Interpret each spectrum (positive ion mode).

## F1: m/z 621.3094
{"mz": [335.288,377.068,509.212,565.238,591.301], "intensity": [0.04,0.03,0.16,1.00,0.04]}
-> Tentative composition C33H51O7P2+. This scan alone may not settle the call. Much of the strong signal is not assigned to this ion. Observed at 777 s.

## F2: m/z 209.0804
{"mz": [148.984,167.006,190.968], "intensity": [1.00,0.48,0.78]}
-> Tentative composition C11H13O4+. This scan alone may not settle the call. Much of the strong signal is not assigned to this ion. Observed at 789 s.

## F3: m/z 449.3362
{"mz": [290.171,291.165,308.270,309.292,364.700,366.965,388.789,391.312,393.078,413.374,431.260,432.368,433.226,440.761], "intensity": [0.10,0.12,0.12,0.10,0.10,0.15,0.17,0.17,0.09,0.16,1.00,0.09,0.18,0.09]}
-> Tentative composition C26H45N2O4+. This scan alone may not settle the call. Much of the strong signal is not assigned to this ion. Observed at 792 s.

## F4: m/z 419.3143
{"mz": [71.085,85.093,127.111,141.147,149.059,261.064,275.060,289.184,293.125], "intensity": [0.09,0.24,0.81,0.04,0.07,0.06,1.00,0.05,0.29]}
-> Ion formula C26H43O4+; adduct and structure open. This scan alone may not settle the call. Much of the strong signal is not assigned to this ion. Observed at 797 s.

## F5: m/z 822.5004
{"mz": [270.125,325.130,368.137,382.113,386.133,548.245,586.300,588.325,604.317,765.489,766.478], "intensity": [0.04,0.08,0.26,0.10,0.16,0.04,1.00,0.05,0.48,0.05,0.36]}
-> C48H69N3NaO7+; most likely C48H69N3O7 as [M+Na]+. No structure assigned. This scan alone may not settle the call. Observed at 805 s.
Peaks: m/z 604.317 C38H45NaO5+• | m/z 382.113 C18H19N2NaO6+• | m/z 325.130 C20H18N2NaO+
Chance of each structure for C48H69N3O7 [M+Na]+: CC(C)(C)c1cc(Cn2c(=O)n(Cc3cc(C(C)(C)C)c(O)c(C(C)(C)C)c3)c(=O)n(Cc3cc(C(C)(C)C)c(O)c(C(C)(C)CO)c3)c2=O)cc(C(C)(C)C)c1O (in silico): 0.05 | CC(C)(C)c1cc(Cn2c(=O)n(Cc3cc(C(C)(C)C)c(O)c(C(C)(C)C)c3)c(=O)n(C(O)c3cc(C(C)(C)C)c(O)c(C(C)(C)C)c3)c2=O)cc(C(C)(C)C)c1O (in silico): 0.03 | CC(C)(C)c1cc(Cn2c(=O)n(Cc3cc(C(C)(C)C)c(O)c(C(C)(C)C)c3)c(=O)n(Cc3cc(C(C)(C)C)c(O)c(C(C)(C)C)c3O)c2=O)cc(C(C)(C)C)c1O (in silico): 0.03 | something else: 0.89

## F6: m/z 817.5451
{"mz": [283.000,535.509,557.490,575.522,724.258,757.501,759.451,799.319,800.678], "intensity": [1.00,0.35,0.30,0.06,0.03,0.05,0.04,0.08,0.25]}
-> Tentative composition C48H73N4O7+. Another ion of the same compound would help confirm this. Observed at 806 s.

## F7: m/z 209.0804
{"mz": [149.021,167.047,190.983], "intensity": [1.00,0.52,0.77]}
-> Tentative composition C11H13O4+. This scan alone may not settle the call. Much of the strong signal is not assigned to this ion. Observed at 813 s.

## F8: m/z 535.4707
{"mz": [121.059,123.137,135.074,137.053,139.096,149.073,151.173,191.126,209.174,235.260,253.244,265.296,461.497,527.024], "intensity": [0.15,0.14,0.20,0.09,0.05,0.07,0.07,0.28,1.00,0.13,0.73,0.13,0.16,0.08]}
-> Ion formula C34H63O4+; adduct and structure open. This scan alone may not settle the call. Observed at 827 s.

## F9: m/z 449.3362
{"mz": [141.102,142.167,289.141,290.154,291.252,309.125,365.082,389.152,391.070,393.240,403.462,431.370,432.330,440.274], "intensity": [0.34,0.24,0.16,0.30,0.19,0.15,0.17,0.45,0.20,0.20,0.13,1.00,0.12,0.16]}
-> Tentative composition C26H45N2O4+. This scan alone may not settle the call. Much of the strong signal is not assigned to this ion. Observed at 832 s.

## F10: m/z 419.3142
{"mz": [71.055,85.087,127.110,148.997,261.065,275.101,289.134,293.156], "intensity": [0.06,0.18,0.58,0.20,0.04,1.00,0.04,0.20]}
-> Ion formula C26H43O4+; adduct and structure open. This scan alone may not settle the call. Much of the strong signal is not assigned to this ion. Observed at 835 s.

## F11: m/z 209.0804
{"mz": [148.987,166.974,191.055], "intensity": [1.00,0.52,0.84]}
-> Tentative composition C11H13O4+. Much of the strong signal is not assigned to this ion. Observed at 840 s.

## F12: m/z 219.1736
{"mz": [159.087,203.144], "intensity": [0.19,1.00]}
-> Tentative composition C15H23O+. This scan alone may not settle the call. Observed at 845 s.

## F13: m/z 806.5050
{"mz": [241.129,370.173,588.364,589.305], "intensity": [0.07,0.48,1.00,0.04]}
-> C48H69N3NaO6+; most likely C48H69N3O6 as [M+Na]+. No structure assigned. Likely class: Benzene and substituted derivatives. This scan alone may not settle the call. Observed at 846 s.
Peaks: m/z 588.364 C35H51NNaO5+ | m/z 370.173 C18H25N3NaO4+
Chance of each structure for C48H69N3O6 [M+Na]+: Irganox 3114, CC(C)(C)c1cc(Cn2c(=O)n(Cc3cc(C(C)(C)C)c(O)c(C(C)(C)C)c3)c(=O)n(Cc3cc(C(C)(C)C)c(O)c(C(C)(C)C)c3)c2=O)cc(C(C)(C)C)c1O: 0.30 | something else: 0.70

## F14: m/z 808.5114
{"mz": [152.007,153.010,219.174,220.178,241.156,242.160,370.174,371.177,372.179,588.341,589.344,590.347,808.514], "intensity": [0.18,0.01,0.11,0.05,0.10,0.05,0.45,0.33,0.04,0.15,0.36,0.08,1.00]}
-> Tentative composition C48H69N3NaO6+. What was isolated is the M+2 isotope of that ion. Observed at 849 s.

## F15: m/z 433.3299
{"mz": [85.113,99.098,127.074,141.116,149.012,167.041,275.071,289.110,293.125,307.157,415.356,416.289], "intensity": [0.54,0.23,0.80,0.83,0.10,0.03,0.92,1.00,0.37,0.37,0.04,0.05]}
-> Tentative composition C27H45O4+. This scan alone may not settle the call. Much of the strong signal is not assigned to this ion. Observed at 851 s.

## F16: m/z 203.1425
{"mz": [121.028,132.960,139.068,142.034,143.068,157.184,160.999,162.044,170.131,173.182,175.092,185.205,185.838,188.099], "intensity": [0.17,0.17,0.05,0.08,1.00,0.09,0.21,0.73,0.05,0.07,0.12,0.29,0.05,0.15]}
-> Tentative composition C14H19O+. May be an in-source fragment. Much of the strong signal is not assigned to this ion. Observed at 854 s.

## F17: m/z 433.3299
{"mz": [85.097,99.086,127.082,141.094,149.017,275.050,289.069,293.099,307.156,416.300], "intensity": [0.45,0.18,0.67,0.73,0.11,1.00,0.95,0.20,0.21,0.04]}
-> Tentative composition C27H45O4+. This scan alone may not settle the call. Much of the strong signal is not assigned to this ion. Observed at 872 s.

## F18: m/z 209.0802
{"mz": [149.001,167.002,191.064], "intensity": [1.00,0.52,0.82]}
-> Tentative composition C11H13O4+. This scan alone may not settle the call. Much of the strong signal is not assigned to this ion. Observed at 873 s.

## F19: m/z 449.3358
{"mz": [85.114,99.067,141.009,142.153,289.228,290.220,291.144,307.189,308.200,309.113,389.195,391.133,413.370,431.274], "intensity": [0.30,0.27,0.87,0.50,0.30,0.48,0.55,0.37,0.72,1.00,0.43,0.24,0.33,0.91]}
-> Tentative composition C26H45N2O4+. This scan alone may not settle the call. Much of the strong signal is not assigned to this ion. Observed at 877 s.

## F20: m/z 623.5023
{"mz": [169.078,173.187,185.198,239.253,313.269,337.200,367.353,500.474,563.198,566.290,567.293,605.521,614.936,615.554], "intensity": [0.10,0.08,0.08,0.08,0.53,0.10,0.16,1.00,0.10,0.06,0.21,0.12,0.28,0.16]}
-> Ion formula C41H67O4+; adduct and structure open. This scan alone may not settle the call. Much of the strong signal is not assigned to this ion. Observed at 878 s.

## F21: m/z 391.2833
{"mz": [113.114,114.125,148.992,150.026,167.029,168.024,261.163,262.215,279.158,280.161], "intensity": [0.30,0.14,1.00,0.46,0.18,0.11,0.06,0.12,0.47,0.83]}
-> Tentative composition C24H39O4+. Much of the strong signal is not assigned to this ion. Observed at 886 s.

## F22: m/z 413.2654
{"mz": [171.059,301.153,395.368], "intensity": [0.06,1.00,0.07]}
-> Tentative composition C24H38NaO4+. Another ion of the same compound would help confirm this. Observed at 893 s.

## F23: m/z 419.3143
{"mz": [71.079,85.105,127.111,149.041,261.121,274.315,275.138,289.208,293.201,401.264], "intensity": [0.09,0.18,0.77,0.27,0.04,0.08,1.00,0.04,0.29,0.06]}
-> Ion formula C26H43O4+; adduct and structure open. This scan alone may not settle the call. Much of the strong signal is not assigned to this ion. Observed at 894 s.

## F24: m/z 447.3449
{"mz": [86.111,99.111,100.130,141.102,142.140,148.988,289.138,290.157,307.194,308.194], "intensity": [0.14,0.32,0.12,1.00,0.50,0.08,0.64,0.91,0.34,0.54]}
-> Tentative composition C28H47O4+. This scan alone may not settle the call. Much of the strong signal is not assigned to this ion. Observed at 909 s.

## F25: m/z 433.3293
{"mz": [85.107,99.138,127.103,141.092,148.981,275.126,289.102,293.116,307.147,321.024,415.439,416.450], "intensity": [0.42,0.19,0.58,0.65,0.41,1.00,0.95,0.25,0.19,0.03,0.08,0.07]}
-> Tentative composition C27H45O4+. This scan alone may not settle the call. Much of the strong signal is not assigned to this ion. Observed at 911 s.

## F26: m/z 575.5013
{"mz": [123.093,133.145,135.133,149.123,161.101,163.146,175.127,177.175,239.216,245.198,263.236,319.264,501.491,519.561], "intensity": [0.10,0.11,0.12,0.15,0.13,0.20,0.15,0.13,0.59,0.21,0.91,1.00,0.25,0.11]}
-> Tentative composition C37H67O4+. Observed at 912 s.

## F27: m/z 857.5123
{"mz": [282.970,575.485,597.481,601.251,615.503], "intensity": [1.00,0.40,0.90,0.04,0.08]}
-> C43H79NaO13P+; most likely C43H79O13P as [M+Na]+. No structure assigned. Likely class: Glycerophospholipids. This scan alone may not settle the call. Observed at 913 s.
Peaks: m/z 575.485 C33H67O7+

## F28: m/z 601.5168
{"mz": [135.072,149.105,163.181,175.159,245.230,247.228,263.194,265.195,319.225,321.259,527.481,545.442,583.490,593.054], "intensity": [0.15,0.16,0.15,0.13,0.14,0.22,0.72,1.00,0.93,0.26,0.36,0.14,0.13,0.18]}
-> Tentative composition C39H69O4+. Observed at 916 s.

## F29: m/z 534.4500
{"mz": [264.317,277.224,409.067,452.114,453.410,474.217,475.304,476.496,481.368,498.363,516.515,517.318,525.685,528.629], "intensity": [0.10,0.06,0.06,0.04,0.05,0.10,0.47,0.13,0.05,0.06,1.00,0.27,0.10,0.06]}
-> Tentative composition C33H60NO4+. This scan alone may not settle the call. Much of the strong signal is not assigned to this ion. Observed at 917 s.

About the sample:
Sample origin: Homo sapiens
Instrument: LTQ Velos ETD
Material: blood plasma
Method: LC-MS/MS lipidomics positive mode
Clinical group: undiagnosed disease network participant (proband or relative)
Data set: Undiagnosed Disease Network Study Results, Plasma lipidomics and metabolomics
